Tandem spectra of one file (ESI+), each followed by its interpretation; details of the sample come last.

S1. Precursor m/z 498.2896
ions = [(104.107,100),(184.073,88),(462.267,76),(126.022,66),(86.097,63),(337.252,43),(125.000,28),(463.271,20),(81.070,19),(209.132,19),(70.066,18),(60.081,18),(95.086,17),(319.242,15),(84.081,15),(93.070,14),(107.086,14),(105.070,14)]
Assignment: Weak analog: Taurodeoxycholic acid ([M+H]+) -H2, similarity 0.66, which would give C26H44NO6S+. Formula candidates: C26H44NO6S+ (score 0.57, explains 91%). If C26H44NO6S+: fragments: 462.267 C26H40NO4S+, 337.252 C24H33O+, 319.242 C24H31+, 209.132 C16H17+, 126.022 C2H8NO3S+, 107.086 C8H11+, 105.070 C8H9+, 104.107 C5H14NO+, 95.086 C7H11+, 93.070 C7H9+, 86.097 C5H12N+, 84.081 C5H10N+, 81.070 C6H9+, 70.066 C4H8N+, 60.081 C3H10N+. Eluted at 160 s.

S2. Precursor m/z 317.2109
ions = [(60.045,100),(299.200,26,"C20H27O2+ loss of H2O"),(317.210,26,"C20H29O3+ (precursor)"),(67.055,18,"C5H7+"),(300.289,17),(81.070,17,"C6H9+"),(91.055,14,"C7H7+"),(215.143,13,"C15H19O+"),(159.080,12,"C11H11O+"),(282.278,12),(55.055,12,"C4H7+"),(95.086,12,"C7H11+"),(105.070,12,"C8H9+"),(79.055,11,"C6H7+"),(69.070,11,"C5H9+"),(281.189,10),(93.070,10,"C7H9+"),(131.085,8,"C10H11+")]
Assignment: Ion C20H29O3+, likely [M+H]+ of C20H28O3; structure open. Eluted at 167 s.
Structure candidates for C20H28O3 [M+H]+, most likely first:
  CC(C)(O)c1ccc2c(c1)CCC1C(C)(C(=O)O)CCCC21C, p=0.18
  CC(C)c1ccc2c(c1)C(O)CC1C(C)(C(=O)O)CCCC21C, p=0.13
  hydroxyretinoate, CC(C=CC1=C(C)C(O)CCC1(C)C)=CC=CC(C)=CC(=O)O, p=0.08
  12-hydroxy-kaura-9(11),16-dien-18-oic acid, C=C1CC23CCC4C(C)(C(=O)O)CCCC4(C)C2=CC(O)C1C3, p=0.08
  CC1(C(=O)O)CCCC2(C)C3=CCC4CC3(C=C4CO)CCC12, p=0.04
  not listed, p=0.49

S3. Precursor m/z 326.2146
ions = [(81.070,100,"C6H9+"),(95.086,51,"C7H11+"),(122.027,32,"C3H8NO2S+"),(109.101,27,"C8H13+"),(72.081,26,"C4H10N+"),(121.101,26,"C9H13+"),(93.070,24,"C7H9+"),(149.132,23,"C11H17+"),(69.071,22,"C5H9+"),(67.055,21,"C5H7+"),(107.086,20,"C8H11+"),(123.117,16,"C9H15+"),(79.055,15,"C6H7+"),(88.022,15,"C3H6NS+"),(135.117,13,"C10H15+"),(116.053,12,"C5H10NS+"),(84.081,12,"C5H10N+"),(238.216,12,"C15H28NO+ loss of C3H4OS")]
Assignment: Tentatively S-farnesylcysteine, CC(C)=CCCC(C)=CCCC(C)=CCSCC(N)C(=O)O (C18H31NO2S, [M+H]+). Class: Prenol lipids. Eluted at 167 s.
Structure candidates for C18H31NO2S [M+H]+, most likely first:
  S-farnesylcysteine, CC(C)=CCCC(C)=CCCC(C)=CCSCC(N)C(=O)O, p=0.68
  CC(C)=CCCC(C)=CCCC(C)=CCNC(CS)C(=O)O, p=0.08
  not listed, p=0.24

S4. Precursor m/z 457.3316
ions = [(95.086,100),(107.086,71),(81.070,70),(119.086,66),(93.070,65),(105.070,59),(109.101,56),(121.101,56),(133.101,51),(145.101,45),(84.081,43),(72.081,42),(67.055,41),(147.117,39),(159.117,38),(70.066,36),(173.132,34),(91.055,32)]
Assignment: Low-mass fragments fit 173.132 C13H17+, 159.117 C12H15+, 147.117 C11H15+, 145.101 C11H13+, 133.101 C10H13+, 121.101 C9H13+, 119.086 C9H11+, 109.101 C8H13+, 107.086 C8H11+, 105.070 C8H9+, 95.086 C7H11+, 93.070 C7H9+, 91.055 C7H7+, 84.081 C5H10N+, 81.070 C6H9+, 72.081 C4H10N+, 70.066 C4H8N+, 67.055 C5H7+. Possible markers: 91.055 (benzyl or tropylium), 84.081 (lysine or pipecolate immonium), 70.066 (proline immonium). Eluted at 163 s.

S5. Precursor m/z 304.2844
ions = [(304.284,100,"C17H38NO3+ (precursor)"),(122.081,27,"C4H12NO3+"),(57.071,23,"C4H9+"),(56.050,19,"C3H6N+"),(74.061,16,"C3H8NO+"),(88.076,16,"C4H10NO+"),(71.086,15,"C5H11+"),(256.263,12,"C16H34NO+ loss of CH4O2"),(58.066,12,"C3H8N+"),(118.086,7,"C5H12NO2+"),(85.102,6,"C6H13+"),(60.045,3,"C2H6NO+"),(86.060,3,"C4H8NO+"),(113.060,3,"C6H9O2+"),(81.070,2,"C6H9+"),(257.266,2),(69.071,2,"C5H9+"),(67.055,2,"C5H7+")]
Assignment: Ion C17H38NO3+, likely [M+H]+ of C17H37NO3; structure open. Class: Organonitrogen compounds. Eluted at 165 s.
Structure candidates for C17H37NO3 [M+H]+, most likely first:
  N,N-bis(2-hydroxyethyl)tridecan-1-amine oxide, CCCCCCCCCCCCC[N+]([O-])(CCO)CCO, p=0.49
  not listed, p=0.51

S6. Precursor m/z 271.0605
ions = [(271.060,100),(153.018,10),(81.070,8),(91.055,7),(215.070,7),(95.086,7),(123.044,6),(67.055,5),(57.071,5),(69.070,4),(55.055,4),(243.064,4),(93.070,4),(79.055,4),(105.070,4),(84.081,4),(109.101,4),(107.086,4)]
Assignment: Low-mass fragments fit 91.055 C7H7+, 84.081 C5H10N+, 69.070 C5H9+, 67.055 C5H7+, 57.071 C4H9+, 55.055 C4H7+. Possible markers: 91.055 (benzyl or tropylium), 84.081 (lysine or pipecolate immonium). Eluted at 157 s.

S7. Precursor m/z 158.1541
ions = [(158.154,100,"C9H20NO+ (precursor)"),(102.092,42,"C5H12NO+ loss of C4H8"),(57.071,17,"C4H9+"),(115.964,5),(74.938,3),(72.081,3,"C4H10N+ loss of C5H10O"),(103.095,3),(117.960,2),(112.113,2,"C7H14N+ loss of C2H6O"),(97.065,2),(69.070,2),(112.076,2),(70.066,1),(116.107,1),(76.933,1),(86.097,1),(131.085,1),(128.951,1)]
Assignment: Ion C9H20NO+, likely [M+H]+ of C9H19NO; structure open. Eluted at 164 s.

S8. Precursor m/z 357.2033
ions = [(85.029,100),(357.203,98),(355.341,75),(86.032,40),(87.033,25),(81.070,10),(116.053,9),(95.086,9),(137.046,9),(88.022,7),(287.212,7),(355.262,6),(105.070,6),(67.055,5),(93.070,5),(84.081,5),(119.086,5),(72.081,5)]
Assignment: Ion formula C20H30NaO4+; adduct and structure open. Another ion of the same compound would help confirm this. Eluted at 166 s.

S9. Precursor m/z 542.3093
ions = [(184.073,100,"C5H15NO4P+"),(104.107,77,"C5H14NO+"),(86.097,48,"C5H12N+"),(125.000,24,"C2H6O4P+"),(60.081,15,"C3H10N+"),(59.074,11),(131.086,10,"C10H11+"),(70.066,10,"C4H8N+"),(58.066,9,"C3H8N+"),(312.120,7),(81.070,7,"C6H9+"),(299.112,6),(117.070,6,"C9H9+"),(67.055,6,"C5H7+"),(481.203,6),(185.077,6),(84.081,5,"C5H10N+"),(91.055,5,"C7H7+")]
Assignment: A weak lead: PC 16:0;O2, C24H48NO10P, [M+H]+. Eluted at 167 s.

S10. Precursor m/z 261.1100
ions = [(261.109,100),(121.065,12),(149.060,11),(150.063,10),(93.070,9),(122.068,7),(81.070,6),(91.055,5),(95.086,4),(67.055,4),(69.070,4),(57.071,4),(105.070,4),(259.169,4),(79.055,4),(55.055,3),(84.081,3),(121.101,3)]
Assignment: Low-mass fragments fit 121.101 C9H13+, 105.070 C8H9+, 95.086 C7H11+, 93.070 C7H9+, 91.055 C7H7+, 84.081 C5H10N+, 81.070 C6H9+, 79.055 C6H7+, 69.070 C5H9+, 67.055 C5H7+, 57.071 C4H9+, 55.055 C4H7+. Possible markers: 91.055 (benzyl or tropylium), 84.081 (lysine or pipecolate immonium). Eluted at 160 s.

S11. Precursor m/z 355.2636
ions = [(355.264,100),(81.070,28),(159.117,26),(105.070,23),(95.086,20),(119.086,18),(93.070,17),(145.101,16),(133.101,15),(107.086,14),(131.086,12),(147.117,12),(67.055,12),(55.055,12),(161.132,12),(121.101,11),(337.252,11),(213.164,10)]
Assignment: Low-mass fragments fit 161.132 C12H17+, 159.117 C12H15+, 147.117 C11H15+, 145.101 C11H13+, 133.101 C10H13+, 131.086 C10H11+, 121.101 C9H13+, 119.086 C9H11+, 107.086 C8H11+, 105.070 C8H9+, 95.086 C7H11+, 93.070 C7H9+, 81.070 C6H9+, 67.055 C5H7+, 55.055 C4H7+. Eluted at 158 s.

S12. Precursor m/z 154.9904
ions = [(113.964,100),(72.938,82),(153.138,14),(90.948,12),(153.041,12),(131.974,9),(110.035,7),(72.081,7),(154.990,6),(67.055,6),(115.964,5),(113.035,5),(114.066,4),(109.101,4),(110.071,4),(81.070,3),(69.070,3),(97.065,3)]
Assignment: Likely iron adduct ion: FeC4H7N2O+. Eluted at 159 s.

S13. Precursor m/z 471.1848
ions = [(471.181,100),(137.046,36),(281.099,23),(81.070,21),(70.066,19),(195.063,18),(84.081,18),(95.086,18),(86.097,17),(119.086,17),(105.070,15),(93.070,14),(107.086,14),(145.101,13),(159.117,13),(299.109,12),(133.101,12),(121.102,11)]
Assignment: Low-mass fragments fit 159.117 C12H15+, 145.101 C11H13+, 133.101 C10H13+, 121.102 C9H13+, 119.086 C9H11+, 107.086 C8H11+, 105.070 C8H9+, 95.086 C7H11+, 93.070 C7H9+, 86.097 C5H12N+, 84.081 C5H10N+, 81.070 C6H9+, 70.066 C4H8N+. Possible markers: 86.097 (leucine or isoleucine immonium), 84.081 (lysine or pipecolate immonium), 70.066 (proline immonium). Eluted at 157 s.

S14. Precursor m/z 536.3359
ions = [(184.073,100,"C5H15NO4P+"),(104.107,82,"C5H14NO+"),(86.097,49,"C5H12N+"),(125.000,26,"C2H6O4P+"),(60.081,13,"C3H10N+"),(518.323,10,"C26H49NO7P+ loss of H2O"),(536.331,10,"C26H51NO8P+ (precursor)"),(520.339,10),(70.066,7,"C4H8N+"),(84.081,5,"C5H10N+"),(105.110,4),(71.074,4),(81.070,4,"C6H9+"),(67.055,4),(185.077,4),(148.004,3),(110.072,3),(98.985,3)]
Assignment: Ion C26H51NO8P+, likely [M+H]+ of C26H50NO8P; structure open. Class: Glycerophospholipids. Eluted at 163 s.

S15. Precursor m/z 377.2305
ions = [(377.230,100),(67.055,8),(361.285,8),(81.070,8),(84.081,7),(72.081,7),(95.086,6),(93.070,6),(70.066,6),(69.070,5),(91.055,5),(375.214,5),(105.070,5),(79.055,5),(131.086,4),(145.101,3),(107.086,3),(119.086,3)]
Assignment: Low-mass fragments fit 145.101 C11H13+, 131.086 C10H11+, 119.086 C9H11+, 107.086 C8H11+, 105.070 C8H9+, 95.086 C7H11+, 93.070 C7H9+, 91.055 C7H7+, 84.081 C5H10N+, 81.070 C6H9+, 79.055 C6H7+, 72.081 C4H10N+, 70.066 C4H8N+, 69.070 C5H9+, 67.055 C5H7+. Possible markers: 91.055 (benzyl or tropylium), 84.081 (lysine or pipecolate immonium), 70.066 (proline immonium). Eluted at 159 s.

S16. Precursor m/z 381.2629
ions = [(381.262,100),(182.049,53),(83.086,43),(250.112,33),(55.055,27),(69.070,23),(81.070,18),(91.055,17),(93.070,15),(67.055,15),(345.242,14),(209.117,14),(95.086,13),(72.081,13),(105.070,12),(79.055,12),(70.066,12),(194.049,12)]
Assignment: Precursor loses 2 H2O to 345.242. Low-mass fragments fit 105.070 C8H9+, 95.086 C7H11+, 93.070 C7H9+, 91.055 C7H7+, 83.086 C6H11+, 81.070 C6H9+, 79.055 C6H7+, 72.081 C4H10N+, 70.066 C4H8N+, 69.070 C5H9+, 67.055 C5H7+, 55.055 C4H7+. Possible markers: 91.055 (benzyl or tropylium), 70.066 (proline immonium). Eluted at 156 s.

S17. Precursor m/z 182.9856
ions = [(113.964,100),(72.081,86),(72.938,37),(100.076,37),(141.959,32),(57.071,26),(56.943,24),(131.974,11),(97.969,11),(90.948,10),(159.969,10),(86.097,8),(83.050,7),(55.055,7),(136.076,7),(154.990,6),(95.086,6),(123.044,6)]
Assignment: Likely iron adduct ion: FeC5H7N2O2+. Eluted at 159 s.

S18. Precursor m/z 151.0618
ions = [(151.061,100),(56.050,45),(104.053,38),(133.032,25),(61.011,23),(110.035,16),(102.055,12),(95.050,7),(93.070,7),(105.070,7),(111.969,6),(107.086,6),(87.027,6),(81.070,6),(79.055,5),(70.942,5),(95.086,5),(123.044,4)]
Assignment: Ion formula C6H7N4O+; adduct and structure open. Eluted at 160 s.

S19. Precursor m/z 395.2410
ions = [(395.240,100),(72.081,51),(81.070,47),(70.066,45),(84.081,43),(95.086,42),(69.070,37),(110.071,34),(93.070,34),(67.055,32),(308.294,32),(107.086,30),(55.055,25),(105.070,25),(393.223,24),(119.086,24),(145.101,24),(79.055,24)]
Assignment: Formula candidates: C18H31N6O4+ (score 0.10, explains 82%). Low-mass fragments fit 119.086 C9H11+, 110.071 C5H8N3+, 107.086 C8H11+, 105.070 C8H9+, 95.086 C7H11+, 93.070 C7H9+, 84.081 C5H10N+, 81.070 C6H9+, 79.055 C6H7+, 72.081 C4H10N+, 70.066 C4H8N+, 69.070 C5H9+, 67.055 C5H7+, 55.055 C4H7+. Possible markers: 110.071 (histidine immonium), 84.081 (lysine or pipecolate immonium), 70.066 (proline immonium). Eluted at 162 s.

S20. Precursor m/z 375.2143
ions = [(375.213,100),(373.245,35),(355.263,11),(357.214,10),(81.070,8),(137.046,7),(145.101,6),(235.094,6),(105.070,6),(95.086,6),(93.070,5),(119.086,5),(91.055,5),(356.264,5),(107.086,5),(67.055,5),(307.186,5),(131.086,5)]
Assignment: Low-mass fragments fit 145.101 C11H13+, 131.086 C10H11+, 119.086 C9H11+, 107.086 C8H11+, 105.070 C8H9+, 95.086 C7H11+, 93.070 C7H9+, 91.055 C7H7+, 81.070 C6H9+, 67.055 C5H7+. Eluted at 168 s.

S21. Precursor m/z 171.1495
ions = [(171.149,100,"C9H19N2O+ (precursor)"),(72.045,93,"C3H6NO+ loss of C6H13N"),(89.071,88,"C3H9N2O+ loss of C6H10"),(128.951,40),(84.045,39,"C4H6NO+ loss of C5H13N"),(93.058,36,"C6H7N+•"),(130.050,33),(83.086,31,"C6H11+ loss of C3H8N2O"),(92.050,26,"C6H6N+ loss of C3H13NO"),(55.055,24,"C4H7+"),(130.966,18),(86.097,16,"C5H12N+ loss of C4H7NO"),(148.977,12),(88.953,12),(70.066,11,"C4H8N+"),(69.071,10,"C5H9+"),(67.055,10,"C5H7+"),(89.940,9)]
Assignment: Ion C9H19N2O+, likely [M+H]+ of C9H18N2O; structure open. Eluted at 161 s.

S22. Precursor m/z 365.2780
ions = [(365.276,100,"C19H38N2NaO3+ (precursor)"),(296.294,41,"C19H38NO+ loss of NNaO2"),(79.055,39,"C6H7+"),(93.070,31,"C7H9+"),(107.086,30,"C8H11+"),(126.053,28,"C4H9NNaO2+"),(307.272,22,"C17H36N2NaO+ loss of C2H2O2"),(81.070,20,"C6H9+"),(121.065,20,"C8H9O+"),(240.232,19,"C15H30NO+"),(262.213,19,"C15H29NNaO+"),(95.086,18,"C7H11+"),(57.071,18,"C4H9+"),(84.081,18,"C5H10N+"),(67.055,17,"C5H7+"),(91.055,14,"C7H7+"),(70.066,14,"C4H8N+"),(69.070,13,"C5H9+")]
Assignment: Likely Lauramidopropyl betaine, CCCCCCCCCCCC(=O)NCCC[N+](C)(C)CC(=O)[O-] or a close isomer (C19H38N2O3, [M+Na]+). Class: Carboxylic acids and derivatives. A better scan would help confirm this. Eluted at 163 s.
Structure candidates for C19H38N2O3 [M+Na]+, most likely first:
  Lauramidopropyl betaine, CCCCCCCCCCCC(=O)NCCC[N+](C)(C)CC(=O)[O-], p=0.80
  not listed, p=0.20

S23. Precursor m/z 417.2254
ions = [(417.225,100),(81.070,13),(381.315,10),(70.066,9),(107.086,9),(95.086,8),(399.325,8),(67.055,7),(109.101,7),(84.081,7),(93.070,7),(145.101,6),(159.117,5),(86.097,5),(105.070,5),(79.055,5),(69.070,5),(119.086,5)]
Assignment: Low-mass fragments fit 159.117 C12H15+, 145.101 C11H13+, 119.086 C9H11+, 109.101 C8H13+, 107.086 C8H11+, 105.070 C8H9+, 95.086 C7H11+, 93.070 C7H9+, 86.097 C5H12N+, 84.081 C5H10N+, 81.070 C6H9+, 79.055 C6H7+, 70.066 C4H8N+, 69.070 C5H9+, 67.055 C5H7+. Possible markers: 86.097 (leucine or isoleucine immonium), 84.081 (lysine or pipecolate immonium), 70.066 (proline immonium). Eluted at 157 s.

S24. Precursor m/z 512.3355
ions = [(184.073,100,"C5H15NO4P+"),(104.107,94,"C5H14NO+"),(86.097,51,"C5H12N+"),(512.335,36,"C24H51NO8P+ (precursor)"),(125.000,28,"C2H6O4P+"),(60.081,16,"C3H10N+"),(185.077,6),(494.324,6,"C24H49NO7P+ loss of H2O"),(71.074,6),(105.111,5),(98.984,4,"H4O4P+"),(70.066,4),(84.081,4),(87.100,3),(81.070,3),(69.070,3),(204.087,2),(84.045,2)]
Assignment: A weak lead: LPC 16:0;O, C24H50NO8P, [M+H]+. Eluted at 163 s.

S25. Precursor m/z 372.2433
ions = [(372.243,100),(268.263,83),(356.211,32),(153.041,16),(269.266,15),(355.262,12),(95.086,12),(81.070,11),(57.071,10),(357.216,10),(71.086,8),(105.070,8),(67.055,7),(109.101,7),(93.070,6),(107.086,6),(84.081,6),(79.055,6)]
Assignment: Low-mass fragments fit 109.101 C8H13+, 107.086 C8H11+, 105.070 C8H9+, 95.086 C7H11+, 93.070 C7H9+, 84.081 C5H10N+, 81.070 C6H9+, 79.055 C6H7+, 71.086 C5H11+, 67.055 C5H7+, 57.071 C4H9+. Eluted at 169 s.

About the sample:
Organism or sample type: Mus musculus
Instrument: Q Exactive Plus
Time: 10 days of treatment
Treatment: vehicle
Material: large intestine tissue
Intestine segment position: C
Health: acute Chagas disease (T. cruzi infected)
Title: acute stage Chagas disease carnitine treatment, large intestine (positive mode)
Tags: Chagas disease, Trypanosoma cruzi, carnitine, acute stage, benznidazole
